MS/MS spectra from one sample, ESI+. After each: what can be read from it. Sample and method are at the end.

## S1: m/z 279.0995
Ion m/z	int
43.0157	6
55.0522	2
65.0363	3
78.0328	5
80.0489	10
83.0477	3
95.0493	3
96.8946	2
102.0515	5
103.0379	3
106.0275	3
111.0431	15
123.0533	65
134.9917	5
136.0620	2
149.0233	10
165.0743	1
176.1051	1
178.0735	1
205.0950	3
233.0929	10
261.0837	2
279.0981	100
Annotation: Fragments with one fitting formula: 103.0379 C4H7O3+, 95.0493 C6H7O+, 80.0489 C5H6N+, 78.0328 C5H4N+. tR 76 s.

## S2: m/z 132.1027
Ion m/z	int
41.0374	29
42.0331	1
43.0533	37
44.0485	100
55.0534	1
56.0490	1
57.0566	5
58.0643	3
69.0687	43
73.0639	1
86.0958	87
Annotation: Tentatively Isoleucine, CCC(C)C(N)C(=O)O or a related isomer (C6H13NO2, [M+H]+). Class: Carboxylic acids and derivatives. tR 77 s.
Peak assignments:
- 41.0374 C3H5+ loss of C3H9NO2
- 43.0533 C3H7+ loss of C3H7NO2
- 44.0485 C2H6N+ loss of C4H8O2
- 69.0687 C5H9+ loss of CH5NO2
- 86.0958 C5H12N+ loss of CH2O2
Candidates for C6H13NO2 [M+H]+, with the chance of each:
- Isoleucine, CCC(C)C(N)C(=O)O: 0.66
- Leucine, CC(C)CC(N)C(=O)O: 0.16
- something else: 0.18

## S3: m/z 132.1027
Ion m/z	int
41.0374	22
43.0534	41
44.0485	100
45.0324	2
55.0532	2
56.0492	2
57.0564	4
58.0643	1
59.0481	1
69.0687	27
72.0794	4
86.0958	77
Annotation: Tentatively Isoleucine, CCC(C)C(N)C(=O)O or a related isomer (C6H13NO2, [M+H]+). Class: Carboxylic acids and derivatives. tR 80 s.
Peak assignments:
- 41.0374 C3H5+ loss of C3H9NO2
- 43.0534 C3H7+ loss of C3H7NO2
- 44.0485 C2H6N+ loss of C4H8O2
- 69.0687 C5H9+ loss of CH5NO2
- 86.0958 C5H12N+ loss of CH2O2
Candidates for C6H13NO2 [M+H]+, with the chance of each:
- Isoleucine, CCC(C)C(N)C(=O)O: 0.66
- Leucine, CC(C)CC(N)C(=O)O: 0.16
- something else: 0.18

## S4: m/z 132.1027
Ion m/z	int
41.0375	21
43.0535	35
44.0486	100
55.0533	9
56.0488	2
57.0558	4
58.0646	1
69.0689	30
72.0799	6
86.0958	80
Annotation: Tentatively Isoleucine, CCC(C)C(N)C(=O)O or a related isomer (C6H13NO2, [M+H]+). Class: Carboxylic acids and derivatives. tR 81 s.
Peak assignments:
- 41.0375 C3H5+ loss of C3H9NO2
- 43.0535 C3H7+ loss of C3H7NO2
- 44.0486 C2H6N+ loss of C4H8O2
- 55.0533 C4H7+ loss of C2H7NO2
- 69.0689 C5H9+ loss of CH5NO2
- 72.0799 C4H10N+ loss of C2H4O2
- 86.0958 C5H12N+ loss of CH2O2
Candidates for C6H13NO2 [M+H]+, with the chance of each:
- Isoleucine, CCC(C)C(N)C(=O)O: 0.66
- Leucine, CC(C)CC(N)C(=O)O: 0.16
- something else: 0.18

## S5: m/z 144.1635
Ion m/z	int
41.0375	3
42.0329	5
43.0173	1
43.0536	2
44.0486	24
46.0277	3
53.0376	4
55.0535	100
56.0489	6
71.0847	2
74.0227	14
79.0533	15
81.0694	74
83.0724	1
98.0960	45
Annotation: Unknown. tR 83 s.

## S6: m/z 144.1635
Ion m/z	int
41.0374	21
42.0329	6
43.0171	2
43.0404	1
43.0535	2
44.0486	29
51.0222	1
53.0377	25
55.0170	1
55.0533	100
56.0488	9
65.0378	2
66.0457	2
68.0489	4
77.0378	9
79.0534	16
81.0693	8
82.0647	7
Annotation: Not annotated. tR 84 s.

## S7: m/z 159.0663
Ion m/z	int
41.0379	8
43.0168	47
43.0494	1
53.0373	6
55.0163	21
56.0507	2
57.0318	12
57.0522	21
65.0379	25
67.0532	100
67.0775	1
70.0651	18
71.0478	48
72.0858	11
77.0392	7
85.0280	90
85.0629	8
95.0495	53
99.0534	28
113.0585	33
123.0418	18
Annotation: Neutral losses: CH2O2 to 113.0585, CH2O2 + H2O to 95.0495. Fragments with one fitting formula: 85.0280 C4H5O2+, 67.0532 C5H7+, 65.0379 C5H5+, 53.0373 C4H5+, 41.0379 C3H5+. tR 84 s.

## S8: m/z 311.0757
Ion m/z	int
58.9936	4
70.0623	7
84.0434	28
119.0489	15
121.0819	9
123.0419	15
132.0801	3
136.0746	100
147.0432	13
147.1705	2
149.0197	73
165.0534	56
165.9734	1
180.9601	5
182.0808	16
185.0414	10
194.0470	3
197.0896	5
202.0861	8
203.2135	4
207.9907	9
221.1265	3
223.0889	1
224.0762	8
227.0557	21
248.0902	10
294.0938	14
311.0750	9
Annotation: Best ion formula, uncertain: C12H16NaO8+. tR 87 s.

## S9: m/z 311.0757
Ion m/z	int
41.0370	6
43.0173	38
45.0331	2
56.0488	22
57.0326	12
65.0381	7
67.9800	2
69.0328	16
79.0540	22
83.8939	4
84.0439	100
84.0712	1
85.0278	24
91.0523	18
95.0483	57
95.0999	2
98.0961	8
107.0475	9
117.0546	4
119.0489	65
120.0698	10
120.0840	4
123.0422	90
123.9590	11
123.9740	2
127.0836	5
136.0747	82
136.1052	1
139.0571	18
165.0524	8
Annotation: C12H16NaO8+; most likely C12H16O8 as [M+Na]+. No structure assigned. Class: Organooxygen compounds. This scan alone may not settle the call. tR 87 s.
Peak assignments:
- 43.0173 C2H3O+
- 57.0326 C3H5O+
- 65.0381 C5H5+
- 69.0328 C4H5O+
- 79.0540 C6H7+
- 85.0278 C4H5O2+
- 95.0483 C6H7O+
- 107.0475 C7H7O+
- 119.0489 C8H7O+
- 123.0422 C7H7O2+
Candidates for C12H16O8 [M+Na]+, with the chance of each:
- Cc1occc(=O)c1OC1OC(CO)C(O)C(O)C1O: 0.30
- Glucosylisomaltol, CC(=O)c1occc1OC1OC(CO)C(O)C(O)C1O: 0.14
- something else: 0.56

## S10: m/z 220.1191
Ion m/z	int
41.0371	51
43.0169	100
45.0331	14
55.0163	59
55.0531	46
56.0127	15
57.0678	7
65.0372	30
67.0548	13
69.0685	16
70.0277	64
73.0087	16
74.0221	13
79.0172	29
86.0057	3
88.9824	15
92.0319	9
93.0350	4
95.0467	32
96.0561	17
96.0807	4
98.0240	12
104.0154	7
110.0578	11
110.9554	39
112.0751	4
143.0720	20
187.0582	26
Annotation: [M+H]+ of C9H17NO5; best candidate, uncertain: pantothenic acid, CC(C)(CO)C(O)C(=O)NCCC(=O)O. tR 89 s.
Peak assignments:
- 43.0169 C2H3O+
- 45.0331 C2H5O+
- 55.0531 C4H7+
- 56.0127 C2H2NO+
- 65.0372 C5H5+
- 69.0685 C5H9+
- 70.0277 C3H4NO+
- 74.0221 C2H4NO2+
- 79.0172 C5H3O+
- 96.0807 C6H10N+
Candidates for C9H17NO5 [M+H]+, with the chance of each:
- pantothenic acid, CC(C)(CO)C(O)C(=O)NCCC(=O)O: 0.56
- something else: 0.44

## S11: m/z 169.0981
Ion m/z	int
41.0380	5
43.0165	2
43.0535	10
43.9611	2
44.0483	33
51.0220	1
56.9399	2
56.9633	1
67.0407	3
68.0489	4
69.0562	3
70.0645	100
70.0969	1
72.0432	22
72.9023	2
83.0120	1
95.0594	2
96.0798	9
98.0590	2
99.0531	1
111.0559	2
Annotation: [M+H]+ of C8H12N2O2; best candidate, uncertain: Cyclo(-Ala-Pro), CC1N=C(O)C2CCCN2C1=O. Class: Carboxylic acids and derivatives. tR 94 s.
Peak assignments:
- 41.0380 C3H5+
- 43.0535 C3H7+
- 44.0483 C2H6N+
- 68.0489 C4H6N+
- 70.0645 C4H8N+ loss of C4H5NO2
- 72.0432 C3H6NO+ loss of C5H7NO
- 96.0798 C6H10N+ loss of C2H3NO2
Candidates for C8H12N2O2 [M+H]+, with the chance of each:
- Cyclo(-Ala-Pro), CC1N=C(O)C2CCCN2C1=O: 0.65
- something else: 0.35

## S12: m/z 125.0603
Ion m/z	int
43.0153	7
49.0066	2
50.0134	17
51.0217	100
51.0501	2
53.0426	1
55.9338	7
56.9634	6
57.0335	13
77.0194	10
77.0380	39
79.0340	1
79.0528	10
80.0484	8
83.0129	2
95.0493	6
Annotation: C7H9O2+; most likely C7H8O2 as [M+H]+. No structure assigned. tR 95 s.
Peak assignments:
- 51.0217 C4H3+ loss of C3H6O2
- 57.0335 C3H5O+ loss of C4H4O
- 77.0380 C6H5+ loss of CH4O2
- 79.0528 C6H7+ loss of CH2O2
- 95.0493 C6H7O+ loss of CH2O

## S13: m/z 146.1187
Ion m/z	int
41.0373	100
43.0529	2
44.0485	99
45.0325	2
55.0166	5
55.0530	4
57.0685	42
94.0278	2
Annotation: The ion is C7H16NO2+. tR 97 s.
Peak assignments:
- 44.0485 C2H6N+
- 55.0166 C3H3O+ loss of C4H13NO
- 57.0685 C4H9+ loss of C3H7NO2

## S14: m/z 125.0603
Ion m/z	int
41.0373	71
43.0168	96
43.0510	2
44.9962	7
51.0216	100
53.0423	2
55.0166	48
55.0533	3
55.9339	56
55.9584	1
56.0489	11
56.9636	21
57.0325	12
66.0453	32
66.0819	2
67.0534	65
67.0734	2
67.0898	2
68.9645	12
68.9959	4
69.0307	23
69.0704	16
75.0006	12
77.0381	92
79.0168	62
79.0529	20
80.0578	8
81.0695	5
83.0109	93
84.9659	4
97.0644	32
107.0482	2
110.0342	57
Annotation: C7H9O2+; most likely C7H8O2 as [M+H]+. No structure assigned. tR 98 s.
Peak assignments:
- 41.0373 C3H5+ loss of C4H4O2
- 43.0168 C2H3O+ loss of C5H6O
- 44.9962 CHO2+ loss of C6H8
- 51.0216 C4H3+ loss of C3H6O2
- 55.0166 C3H3O+ loss of C4H6O
- 57.0325 C3H5O+ loss of C4H4O
- 67.0534 C5H7+ loss of C2H2O2
- 68.9959 C3HO2+ loss of C4H8
- 77.0381 C6H5+ loss of CH4O2
- 79.0168 C5H3O+ loss of C2H6O
- 79.0529 C6H7+ loss of CH2O2
- 81.0695 C6H9+ loss of CO2
- 97.0644 C6H9O+ loss of CO

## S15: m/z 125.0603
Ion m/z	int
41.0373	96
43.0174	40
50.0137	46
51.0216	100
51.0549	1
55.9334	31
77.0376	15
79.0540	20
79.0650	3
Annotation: C7H9O2+; most likely C7H8O2 as [M+H]+. No structure assigned. This scan alone may not settle the call. tR 98 s.
Peak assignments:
- 43.0174 C2H3O+ loss of C5H6O
- 51.0216 C4H3+ loss of C3H6O2
- 77.0376 C6H5+ loss of CH4O2
- 79.0540 C6H7+ loss of CH2O2

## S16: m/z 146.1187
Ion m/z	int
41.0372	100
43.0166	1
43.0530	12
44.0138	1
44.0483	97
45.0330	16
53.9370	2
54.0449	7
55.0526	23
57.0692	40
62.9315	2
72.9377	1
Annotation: The ion is C7H16NO2+. Class: Carboxylic acids and derivatives. tR 101 s.
Peak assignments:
- 43.0530 C3H7+
- 44.0483 C2H6N+
- 45.0330 C2H5O+
- 57.0692 C4H9+ loss of C3H7NO2

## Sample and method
Organism: Aspergillus christenseniae
Acquired on: 6545 Q-TOF LC/MS
Study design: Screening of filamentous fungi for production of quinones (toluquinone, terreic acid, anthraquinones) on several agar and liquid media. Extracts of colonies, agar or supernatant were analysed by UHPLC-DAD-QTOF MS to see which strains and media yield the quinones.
Sample metadata: strain: IBT 22043; setting: agar plate screening; medium: malt extract autolysate agar (Oxoid)
Study: Production of fungal quinones - problems and prospects MS data
Keywords: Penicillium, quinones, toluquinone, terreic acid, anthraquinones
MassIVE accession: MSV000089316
